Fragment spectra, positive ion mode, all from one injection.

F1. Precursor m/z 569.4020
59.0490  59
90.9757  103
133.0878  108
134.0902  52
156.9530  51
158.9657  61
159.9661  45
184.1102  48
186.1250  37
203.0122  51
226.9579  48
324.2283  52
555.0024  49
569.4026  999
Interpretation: By mass alone: 59.0490 C3H7O+. No formula scored well. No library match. Retention time: 1224 s.

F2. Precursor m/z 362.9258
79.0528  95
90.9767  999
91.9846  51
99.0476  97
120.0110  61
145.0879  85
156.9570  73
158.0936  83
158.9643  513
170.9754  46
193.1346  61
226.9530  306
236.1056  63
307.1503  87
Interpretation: Reads as inorganic or metal-containing ion. Retention time: 1227 s.

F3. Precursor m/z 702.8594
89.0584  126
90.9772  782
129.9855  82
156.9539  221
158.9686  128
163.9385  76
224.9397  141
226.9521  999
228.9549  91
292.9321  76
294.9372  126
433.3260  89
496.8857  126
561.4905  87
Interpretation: Reads as salt cluster ion (C7H14O21P2Na9+). A better scan would help confirm this. Retention time: 1226 s.

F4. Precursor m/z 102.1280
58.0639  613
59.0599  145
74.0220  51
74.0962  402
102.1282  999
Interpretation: The ion is C6H16N+. A better scan would help confirm this. Retention time: 1222 s.

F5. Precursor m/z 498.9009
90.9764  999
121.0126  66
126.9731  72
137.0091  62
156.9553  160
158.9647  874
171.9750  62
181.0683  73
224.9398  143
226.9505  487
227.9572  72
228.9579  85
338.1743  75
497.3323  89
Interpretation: Reads as salt cluster ion (C7H3O10F6Na6+). Retention time: 1225 s.

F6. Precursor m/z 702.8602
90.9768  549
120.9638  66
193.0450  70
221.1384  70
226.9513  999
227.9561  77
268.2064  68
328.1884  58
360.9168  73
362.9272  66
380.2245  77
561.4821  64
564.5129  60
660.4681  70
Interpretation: Reads as salt cluster ion (C7H14O21P2Na9+). A better scan would help confirm this. Retention time: 1221 s.

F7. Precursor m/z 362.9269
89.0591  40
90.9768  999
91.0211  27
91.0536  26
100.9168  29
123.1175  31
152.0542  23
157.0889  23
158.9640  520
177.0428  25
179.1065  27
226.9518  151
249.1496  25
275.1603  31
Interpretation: Reads as salt cluster ion (C5H5O10Na6+). Retention time: 1228 s.

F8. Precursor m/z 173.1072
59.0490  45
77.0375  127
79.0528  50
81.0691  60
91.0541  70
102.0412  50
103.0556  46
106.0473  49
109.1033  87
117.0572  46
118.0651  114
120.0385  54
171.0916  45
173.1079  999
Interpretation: The ion is C11H13N2+. Retention time: 1223 s.

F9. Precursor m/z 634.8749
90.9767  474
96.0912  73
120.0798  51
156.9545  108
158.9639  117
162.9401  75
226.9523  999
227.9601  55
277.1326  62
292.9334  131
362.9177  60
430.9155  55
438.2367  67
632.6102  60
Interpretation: Reads as inorganic or metal-containing ion. A better scan would help confirm this. Retention time: 1220 s.

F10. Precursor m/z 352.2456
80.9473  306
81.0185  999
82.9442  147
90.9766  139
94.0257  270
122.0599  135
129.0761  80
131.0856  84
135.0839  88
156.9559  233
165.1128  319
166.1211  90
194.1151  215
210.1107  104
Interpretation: C18H35NNaO4+; most likely C18H35NO4 as [M+Na]+. No structure assigned. A better scan would help confirm this. Retention time: 1227 s.
Ranked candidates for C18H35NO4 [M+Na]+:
- CCCCCCCCC1OOC(CCCCCCCC(N)=O)O1 (in silico): 14%
- other: 86%
Peaks:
- m/z 81.0185 CH5O4+
- m/z 94.0257 C3H5NNaO+
- m/z 122.0599 C7H8NO+
- m/z 131.0856 C10H11+
- m/z 165.1128 C7H17O4+
- m/z 166.1211 C8H17NNaO+
- m/z 194.1151 C9H17NNaO2+
- m/z 210.1107 C9H17NNaO3+

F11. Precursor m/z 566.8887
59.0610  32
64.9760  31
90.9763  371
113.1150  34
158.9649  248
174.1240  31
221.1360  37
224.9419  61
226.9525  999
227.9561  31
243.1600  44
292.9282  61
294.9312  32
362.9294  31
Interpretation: Reads as inorganic or metal-containing ion. Retention time: 1220 s.

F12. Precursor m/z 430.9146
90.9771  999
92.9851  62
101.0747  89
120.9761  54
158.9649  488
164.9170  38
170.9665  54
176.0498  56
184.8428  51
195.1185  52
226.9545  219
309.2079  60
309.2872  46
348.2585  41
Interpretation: Reads as salt cluster ion (C6H6O12Na7+). Retention time: 1221 s.

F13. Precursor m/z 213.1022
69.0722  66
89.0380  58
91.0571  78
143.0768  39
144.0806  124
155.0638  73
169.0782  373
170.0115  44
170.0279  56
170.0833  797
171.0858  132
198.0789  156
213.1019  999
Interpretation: C13H13N2O+; most likely C13H12N2O as [M+H]+. No structure assigned. A better scan would help confirm this. Retention time: 1225 s.
Ranked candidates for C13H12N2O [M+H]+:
- Harmine, COc1ccc2c(c1)[nH]c1c(C)nccc12: 30%
- 6-Methoxyharman, COc1ccc2[nH]c3c(C)nccc3c2c1: 3%
- other: 67%
Peaks:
- m/z 89.0380 C7H5+
- m/z 144.0806 C10H10N+
- m/z 170.0833 C11H10N2+•
- m/z 198.0789 C12H10N2O+•
- m/z 213.1019 C13H13N2O+ (precursor)

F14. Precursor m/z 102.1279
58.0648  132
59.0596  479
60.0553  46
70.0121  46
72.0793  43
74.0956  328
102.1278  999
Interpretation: The ion is C6H16N+. Retention time: 1220 s.

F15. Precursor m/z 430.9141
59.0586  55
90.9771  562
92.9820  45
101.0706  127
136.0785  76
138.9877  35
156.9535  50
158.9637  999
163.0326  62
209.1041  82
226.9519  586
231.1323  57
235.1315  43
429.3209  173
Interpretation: Reads as salt cluster ion (C6H6O12Na7+). Retention time: 1221 s.

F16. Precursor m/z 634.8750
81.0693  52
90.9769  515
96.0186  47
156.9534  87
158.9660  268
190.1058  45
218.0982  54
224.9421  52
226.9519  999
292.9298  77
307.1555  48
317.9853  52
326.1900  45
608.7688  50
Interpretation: Reads as inorganic or metal-containing ion. Retention time: 1224 s.

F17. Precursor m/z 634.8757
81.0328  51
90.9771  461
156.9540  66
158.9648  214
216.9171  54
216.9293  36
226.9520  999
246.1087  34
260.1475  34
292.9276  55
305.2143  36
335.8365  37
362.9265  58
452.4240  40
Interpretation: Reads as inorganic or metal-containing ion. Retention time: 1223 s.

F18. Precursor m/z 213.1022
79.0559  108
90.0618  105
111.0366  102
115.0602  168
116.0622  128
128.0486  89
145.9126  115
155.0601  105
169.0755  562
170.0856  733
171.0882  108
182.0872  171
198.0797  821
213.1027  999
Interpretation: C13H13N2O+; most likely C13H12N2O as [M+H]+. No structure assigned. A better scan would help confirm this. Retention time: 1228 s.
Ranked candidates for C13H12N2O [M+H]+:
- Harmine, COc1ccc2c(c1)[nH]c1c(C)nccc12: 35%
- 6-Methoxyharman, COc1ccc2[nH]c3c(C)nccc3c2c1: 14%
- other: 51%
Peaks:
- m/z 116.0622 C9H8+•
- m/z 128.0486 C9H6N+
- m/z 155.0601 C10H7N2+
- m/z 169.0755 C11H9N2+
- m/z 198.0797 C12H10N2O+•
- m/z 213.1027 C13H13N2O+ (precursor)

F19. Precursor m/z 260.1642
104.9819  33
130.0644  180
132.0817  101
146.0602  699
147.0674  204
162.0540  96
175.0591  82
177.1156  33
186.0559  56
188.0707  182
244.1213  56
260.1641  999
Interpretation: [M+H]+ of C16H21NO2; best candidate, uncertain: 2-heptyl-3-hydroxy-4(1H)-Quinolone, CCCCCCCc1nc2ccccc2c(O)c1O. Likely class: Quinolines and derivatives. A better scan would help confirm this. Retention time: 1220 s.
Ranked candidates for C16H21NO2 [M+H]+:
- 2-heptyl-3-hydroxy-4(1H)-Quinolone, CCCCCCCc1nc2ccccc2c(O)c1O: 66%
- other: 34%
Peaks:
- m/z 130.0644 C9H8N+
- m/z 132.0817 C9H10N+
- m/z 146.0602 C9H8NO+
- m/z 147.0674 C9H9NO+•
- m/z 188.0707 C11H10NO2+
- m/z 260.1641 C16H22NO2+ (precursor)

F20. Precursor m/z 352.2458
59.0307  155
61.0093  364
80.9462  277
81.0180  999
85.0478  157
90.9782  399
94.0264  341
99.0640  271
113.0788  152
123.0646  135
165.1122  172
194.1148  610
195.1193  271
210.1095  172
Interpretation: Best ion formula, uncertain: C18H35NNaO4+. Retention time: 1226 s.
Ranked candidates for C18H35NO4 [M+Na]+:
- CCCCCCCCC1OOC(CCCCCCCC(N)=O)O1 (in silico): 14%
- other: 86%
Peaks:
- m/z 81.0180 CH5O4+
- m/z 94.0264 C3H5NNaO+
- m/z 123.0646 C4H11O4+
- m/z 165.1122 C7H17O4+
- m/z 194.1148 C9H17NNaO2+
- m/z 210.1095 C9H17NNaO3+

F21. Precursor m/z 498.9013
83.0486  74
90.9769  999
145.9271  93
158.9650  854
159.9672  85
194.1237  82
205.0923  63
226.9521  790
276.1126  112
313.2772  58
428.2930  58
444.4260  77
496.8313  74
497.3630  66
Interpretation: Reads as salt cluster ion (C7H3O10F6Na6+). Retention time: 1229 s.

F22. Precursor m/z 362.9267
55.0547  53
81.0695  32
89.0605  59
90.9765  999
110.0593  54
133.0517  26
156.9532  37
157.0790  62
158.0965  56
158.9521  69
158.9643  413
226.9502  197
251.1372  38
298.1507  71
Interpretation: Reads as salt cluster ion (C5H5O10Na6+). Retention time: 1228 s.

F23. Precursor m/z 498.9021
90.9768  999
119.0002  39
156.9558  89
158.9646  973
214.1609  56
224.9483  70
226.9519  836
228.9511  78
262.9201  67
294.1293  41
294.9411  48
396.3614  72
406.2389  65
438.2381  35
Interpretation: Reads as salt cluster ion (C7H3O10F6Na6+). Retention time: 1220 s.

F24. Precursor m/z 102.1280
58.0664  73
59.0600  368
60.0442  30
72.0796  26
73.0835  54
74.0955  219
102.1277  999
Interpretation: The ion is C6H16N+. A better scan would help confirm this. Retention time: 1221 s.

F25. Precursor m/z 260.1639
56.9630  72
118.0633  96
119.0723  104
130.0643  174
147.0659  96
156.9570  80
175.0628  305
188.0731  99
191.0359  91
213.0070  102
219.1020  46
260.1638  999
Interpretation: [M+H]+ of C16H21NO2; best candidate, uncertain: 2-heptyl-3-hydroxy-4(1H)-Quinolone, CCCCCCCc1nc2ccccc2c(O)c1O. Retention time: 1229 s.

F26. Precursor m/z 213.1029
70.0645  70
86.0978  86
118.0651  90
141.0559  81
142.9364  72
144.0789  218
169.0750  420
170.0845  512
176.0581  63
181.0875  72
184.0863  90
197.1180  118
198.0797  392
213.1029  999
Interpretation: The ion is C13H13N2O+. A better scan would help confirm this. Retention time: 1226 s.

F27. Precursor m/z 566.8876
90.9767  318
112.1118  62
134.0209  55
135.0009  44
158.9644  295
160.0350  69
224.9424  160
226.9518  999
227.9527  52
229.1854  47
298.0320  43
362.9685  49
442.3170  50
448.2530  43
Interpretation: Reads as inorganic or metal-containing ion. Retention time: 1221 s.

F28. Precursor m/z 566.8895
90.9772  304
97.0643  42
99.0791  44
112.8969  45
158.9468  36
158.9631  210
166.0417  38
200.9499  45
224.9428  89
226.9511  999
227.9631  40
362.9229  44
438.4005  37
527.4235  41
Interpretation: Reads as inorganic or metal-containing ion. Retention time: 1221 s.

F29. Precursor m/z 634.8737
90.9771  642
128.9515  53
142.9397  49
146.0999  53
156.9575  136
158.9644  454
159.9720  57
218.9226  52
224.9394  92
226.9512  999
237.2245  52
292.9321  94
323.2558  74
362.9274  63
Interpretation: Reads as inorganic or metal-containing ion. Retention time: 1225 s.

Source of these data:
Sample origin: Pseudomonas aeruginosa
MS platform: timsTOF Pro
Extract: methanol
Medium: LB medium
Strain: isolate ESP046
Method: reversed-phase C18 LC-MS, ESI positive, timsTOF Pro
Material: bacterial cell pellet
Time: grown to OD600 about 2
Title: Pseudomonas aeruginosa clinical isolates
Keywords: Pseudomonas aeruginosa
